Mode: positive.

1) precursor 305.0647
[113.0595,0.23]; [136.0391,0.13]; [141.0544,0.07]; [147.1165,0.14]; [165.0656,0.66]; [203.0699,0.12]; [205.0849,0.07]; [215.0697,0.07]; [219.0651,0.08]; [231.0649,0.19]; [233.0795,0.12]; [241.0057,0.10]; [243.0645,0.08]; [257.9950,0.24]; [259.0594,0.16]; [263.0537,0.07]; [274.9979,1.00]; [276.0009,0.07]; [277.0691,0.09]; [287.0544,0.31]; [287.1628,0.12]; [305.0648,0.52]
Likely formula C15H12O7 ([M+H]+, ion C15H13O7+). Much of the strong signal is not assigned to this ion. It comes off at 12 s.

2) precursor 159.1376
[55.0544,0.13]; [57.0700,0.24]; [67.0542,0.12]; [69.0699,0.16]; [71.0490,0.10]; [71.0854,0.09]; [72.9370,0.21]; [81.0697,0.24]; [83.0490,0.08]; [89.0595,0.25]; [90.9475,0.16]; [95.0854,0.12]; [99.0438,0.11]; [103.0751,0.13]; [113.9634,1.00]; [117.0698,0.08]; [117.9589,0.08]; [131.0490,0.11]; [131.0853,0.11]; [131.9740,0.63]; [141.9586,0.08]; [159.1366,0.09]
Assigned ions: 103.0751 C5H11O2+, 81.0697 C6H9+, 69.0699 C5H9+, 67.0542 C5H7+, 57.0700 C4H9+, 55.0544 C4H7+. Likely formula C9H18O2 ([M+H]+, ion C9H19O2+). Much of the strong signal is not assigned to this ion. It comes off at 12 s.

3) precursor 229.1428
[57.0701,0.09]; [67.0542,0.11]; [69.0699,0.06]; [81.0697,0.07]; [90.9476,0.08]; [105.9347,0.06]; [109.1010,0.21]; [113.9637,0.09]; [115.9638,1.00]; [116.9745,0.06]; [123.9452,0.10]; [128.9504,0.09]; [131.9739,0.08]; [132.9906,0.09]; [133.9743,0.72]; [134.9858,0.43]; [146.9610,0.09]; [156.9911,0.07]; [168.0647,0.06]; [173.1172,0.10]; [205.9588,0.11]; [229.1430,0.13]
Ion formula probably C12H21O4+. This scan alone may not settle the call. Much of the strong signal is not assigned to this ion. It comes off at 12 s.

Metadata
Organism or sample type: Alternaria
Acquired on: Q Exactive
Time: 3 weeks
Material: fungal culture extract
Method: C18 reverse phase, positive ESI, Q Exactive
Extract: ethyl acetate
Project: Chemical and Genetic Fungal Diversity
